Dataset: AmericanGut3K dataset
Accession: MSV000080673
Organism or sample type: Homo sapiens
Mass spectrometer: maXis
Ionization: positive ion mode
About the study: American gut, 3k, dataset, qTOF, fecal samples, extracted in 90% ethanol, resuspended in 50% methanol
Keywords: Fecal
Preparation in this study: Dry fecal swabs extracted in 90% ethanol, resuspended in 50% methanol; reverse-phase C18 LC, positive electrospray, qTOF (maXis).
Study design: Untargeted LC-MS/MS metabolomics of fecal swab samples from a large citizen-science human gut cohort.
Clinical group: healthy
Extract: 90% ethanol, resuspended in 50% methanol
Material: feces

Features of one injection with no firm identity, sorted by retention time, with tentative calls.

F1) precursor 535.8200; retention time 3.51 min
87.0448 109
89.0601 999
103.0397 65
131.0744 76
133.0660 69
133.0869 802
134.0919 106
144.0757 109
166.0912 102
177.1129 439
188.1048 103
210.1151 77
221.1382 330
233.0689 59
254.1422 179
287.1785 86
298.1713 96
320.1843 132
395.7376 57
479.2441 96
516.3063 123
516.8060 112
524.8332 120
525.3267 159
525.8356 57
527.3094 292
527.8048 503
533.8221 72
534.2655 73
Low-mass fragments fit 144.0757 C5H10N3O2+, 89.0601 C4H9O2+, 87.0448 C4H7O2+. Formula: undetermined. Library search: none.

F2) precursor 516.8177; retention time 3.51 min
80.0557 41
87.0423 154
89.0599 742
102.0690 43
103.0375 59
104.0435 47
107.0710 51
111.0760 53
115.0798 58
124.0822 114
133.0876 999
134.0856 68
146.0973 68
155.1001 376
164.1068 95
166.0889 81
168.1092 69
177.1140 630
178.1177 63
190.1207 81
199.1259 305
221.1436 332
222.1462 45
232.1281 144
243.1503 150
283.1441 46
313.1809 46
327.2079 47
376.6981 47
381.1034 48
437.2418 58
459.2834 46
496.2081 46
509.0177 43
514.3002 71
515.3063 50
Low-mass fragments fit 107.0710 C4H11O3+, 89.0599 C4H9O2+. Formula: undetermined. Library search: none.

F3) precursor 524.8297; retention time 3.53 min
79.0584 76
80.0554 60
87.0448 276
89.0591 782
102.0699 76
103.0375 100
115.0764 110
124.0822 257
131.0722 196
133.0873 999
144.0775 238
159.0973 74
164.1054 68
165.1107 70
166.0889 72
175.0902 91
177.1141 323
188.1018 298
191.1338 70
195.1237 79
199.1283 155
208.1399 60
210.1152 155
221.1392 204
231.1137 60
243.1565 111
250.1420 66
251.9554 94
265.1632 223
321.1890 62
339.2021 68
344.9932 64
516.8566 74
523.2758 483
Low-mass fragments fit 89.0591 C4H9O2+, 87.0448 C4H7O2+. Formula: undetermined. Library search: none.

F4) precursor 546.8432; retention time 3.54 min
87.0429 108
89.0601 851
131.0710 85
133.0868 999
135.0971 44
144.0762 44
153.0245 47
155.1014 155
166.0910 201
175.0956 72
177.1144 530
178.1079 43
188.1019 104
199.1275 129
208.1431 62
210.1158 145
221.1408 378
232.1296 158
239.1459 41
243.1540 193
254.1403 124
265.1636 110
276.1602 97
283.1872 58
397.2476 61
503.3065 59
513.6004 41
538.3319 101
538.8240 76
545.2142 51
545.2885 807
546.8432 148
Low-mass fragments fit 131.0710 C6H11O3+, 89.0601 C4H9O2+, 87.0429 C4H7O2+. Formula: undetermined. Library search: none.

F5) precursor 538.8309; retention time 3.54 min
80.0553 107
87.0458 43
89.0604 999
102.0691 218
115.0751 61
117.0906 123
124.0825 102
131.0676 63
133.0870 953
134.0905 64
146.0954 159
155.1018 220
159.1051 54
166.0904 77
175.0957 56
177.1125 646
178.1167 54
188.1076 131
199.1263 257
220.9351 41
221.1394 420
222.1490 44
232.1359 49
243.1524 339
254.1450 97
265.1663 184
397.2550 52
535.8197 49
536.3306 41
Low-mass fragments fit 146.0954 C10H12N+, 89.0604 C4H9O2+. Formula: undetermined. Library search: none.

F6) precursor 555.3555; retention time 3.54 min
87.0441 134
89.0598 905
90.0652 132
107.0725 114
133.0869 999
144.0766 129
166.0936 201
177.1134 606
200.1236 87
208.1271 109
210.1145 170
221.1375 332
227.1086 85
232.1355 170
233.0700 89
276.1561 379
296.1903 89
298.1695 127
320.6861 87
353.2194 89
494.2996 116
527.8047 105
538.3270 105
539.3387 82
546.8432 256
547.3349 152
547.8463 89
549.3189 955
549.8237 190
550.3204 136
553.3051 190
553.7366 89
Best ion formula, uncertain: C30H51O9+. A better scan would help confirm this.

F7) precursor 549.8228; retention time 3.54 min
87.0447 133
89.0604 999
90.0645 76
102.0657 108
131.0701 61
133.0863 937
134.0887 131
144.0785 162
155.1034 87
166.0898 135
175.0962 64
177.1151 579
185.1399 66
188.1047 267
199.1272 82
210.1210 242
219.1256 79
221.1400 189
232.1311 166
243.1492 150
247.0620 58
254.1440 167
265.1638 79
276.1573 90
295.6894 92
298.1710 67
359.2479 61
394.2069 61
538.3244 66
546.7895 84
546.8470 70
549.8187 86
Low-mass fragments fit 102.0657 C3H8N3O+, 89.0604 C4H9O2+, 87.0447 C4H7O2+. Formula: undetermined. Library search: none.

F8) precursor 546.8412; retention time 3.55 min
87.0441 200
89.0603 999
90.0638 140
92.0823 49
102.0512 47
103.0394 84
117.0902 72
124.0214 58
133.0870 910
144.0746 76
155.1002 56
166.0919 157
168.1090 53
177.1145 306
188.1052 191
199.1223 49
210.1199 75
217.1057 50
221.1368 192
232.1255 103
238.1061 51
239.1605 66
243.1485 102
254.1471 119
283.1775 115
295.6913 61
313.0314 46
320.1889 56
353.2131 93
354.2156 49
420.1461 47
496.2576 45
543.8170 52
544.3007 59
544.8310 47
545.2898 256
Low-mass fragments fit 103.0394 C4H7O3+, 89.0603 C4H9O2+, 87.0441 C4H7O2+. Formula: undetermined. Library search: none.

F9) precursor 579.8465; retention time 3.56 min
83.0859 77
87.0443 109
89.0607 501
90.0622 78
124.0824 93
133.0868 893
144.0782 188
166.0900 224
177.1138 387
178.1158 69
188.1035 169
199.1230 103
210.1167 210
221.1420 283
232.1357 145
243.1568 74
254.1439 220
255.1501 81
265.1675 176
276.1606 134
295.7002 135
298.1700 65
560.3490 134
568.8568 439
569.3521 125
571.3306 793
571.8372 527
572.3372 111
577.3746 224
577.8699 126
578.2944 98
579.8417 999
Low-mass fragments fit 87.0443 C4H7O2+, 83.0859 C6H11+. Formula: undetermined. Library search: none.

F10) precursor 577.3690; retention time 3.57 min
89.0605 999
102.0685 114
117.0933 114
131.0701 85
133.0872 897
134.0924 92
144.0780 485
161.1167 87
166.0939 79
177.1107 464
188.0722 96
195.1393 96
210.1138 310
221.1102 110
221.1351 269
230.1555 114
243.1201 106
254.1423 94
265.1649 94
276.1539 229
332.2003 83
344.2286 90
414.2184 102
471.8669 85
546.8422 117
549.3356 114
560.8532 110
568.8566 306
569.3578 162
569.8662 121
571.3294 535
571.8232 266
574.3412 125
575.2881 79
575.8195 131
Neutral losses: C2H4 to 549.3356. Low-mass fragments fit 89.0605 C4H9O2+. Formula: undetermined. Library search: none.

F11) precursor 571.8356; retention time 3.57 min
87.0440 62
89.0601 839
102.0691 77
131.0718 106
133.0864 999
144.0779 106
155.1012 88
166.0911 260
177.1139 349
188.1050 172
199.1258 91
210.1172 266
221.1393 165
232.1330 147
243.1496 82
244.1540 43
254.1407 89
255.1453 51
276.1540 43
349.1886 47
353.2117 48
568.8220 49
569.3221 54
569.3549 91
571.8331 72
Low-mass fragments fit 89.0601 C4H9O2+, 87.0440 C4H7O2+. Formula: undetermined. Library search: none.

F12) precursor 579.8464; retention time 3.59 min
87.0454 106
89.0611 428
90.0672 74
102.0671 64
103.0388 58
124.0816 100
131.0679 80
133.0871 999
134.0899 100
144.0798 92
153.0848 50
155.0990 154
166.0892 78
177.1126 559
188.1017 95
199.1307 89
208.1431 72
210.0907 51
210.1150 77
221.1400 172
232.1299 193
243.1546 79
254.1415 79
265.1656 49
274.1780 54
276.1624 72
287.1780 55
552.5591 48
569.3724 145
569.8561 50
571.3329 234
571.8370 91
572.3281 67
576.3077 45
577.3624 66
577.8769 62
Low-mass fragments fit 144.0798 C10H10N+, 103.0388 C4H7O3+. Formula: undetermined. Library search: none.

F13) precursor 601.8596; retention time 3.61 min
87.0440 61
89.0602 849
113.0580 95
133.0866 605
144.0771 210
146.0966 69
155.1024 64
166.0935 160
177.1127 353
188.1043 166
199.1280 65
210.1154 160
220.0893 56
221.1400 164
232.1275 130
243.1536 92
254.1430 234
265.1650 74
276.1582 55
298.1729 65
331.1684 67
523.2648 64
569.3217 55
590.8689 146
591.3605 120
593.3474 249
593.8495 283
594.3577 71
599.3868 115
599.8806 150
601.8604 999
Low-mass fragments fit 146.0966 C10H12N+, 89.0602 C4H9O2+, 87.0440 C4H7O2+. Formula: undetermined. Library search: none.

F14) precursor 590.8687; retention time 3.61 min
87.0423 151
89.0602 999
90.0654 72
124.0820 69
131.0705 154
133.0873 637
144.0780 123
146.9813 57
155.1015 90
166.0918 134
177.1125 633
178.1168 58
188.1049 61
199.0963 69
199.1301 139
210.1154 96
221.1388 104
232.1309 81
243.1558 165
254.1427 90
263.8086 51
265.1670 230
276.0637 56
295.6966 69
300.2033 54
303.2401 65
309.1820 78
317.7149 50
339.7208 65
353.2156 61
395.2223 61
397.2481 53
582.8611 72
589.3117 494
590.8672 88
Low-mass fragments fit 131.0705 C6H11O3+, 89.0602 C4H9O2+. Formula: undetermined. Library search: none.

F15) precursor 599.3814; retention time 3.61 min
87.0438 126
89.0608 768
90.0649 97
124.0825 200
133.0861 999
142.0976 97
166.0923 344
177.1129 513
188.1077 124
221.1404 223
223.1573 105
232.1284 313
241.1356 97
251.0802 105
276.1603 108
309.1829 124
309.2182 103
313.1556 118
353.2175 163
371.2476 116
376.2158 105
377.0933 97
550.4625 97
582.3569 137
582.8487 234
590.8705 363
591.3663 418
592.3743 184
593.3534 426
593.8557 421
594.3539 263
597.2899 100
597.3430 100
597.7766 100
Low-mass fragments fit 87.0438 C4H7O2+. Formula: undetermined. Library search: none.

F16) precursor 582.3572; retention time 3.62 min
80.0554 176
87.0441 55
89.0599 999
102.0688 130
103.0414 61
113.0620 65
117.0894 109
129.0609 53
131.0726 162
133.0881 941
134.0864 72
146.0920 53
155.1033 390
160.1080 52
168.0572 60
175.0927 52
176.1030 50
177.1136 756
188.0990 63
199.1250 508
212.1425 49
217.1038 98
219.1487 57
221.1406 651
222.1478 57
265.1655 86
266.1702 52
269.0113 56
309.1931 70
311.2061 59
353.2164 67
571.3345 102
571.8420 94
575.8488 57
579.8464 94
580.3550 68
Best ion formula, uncertain: C38H48NO4+. This ion alone may not settle the call. Confidence 0.74.
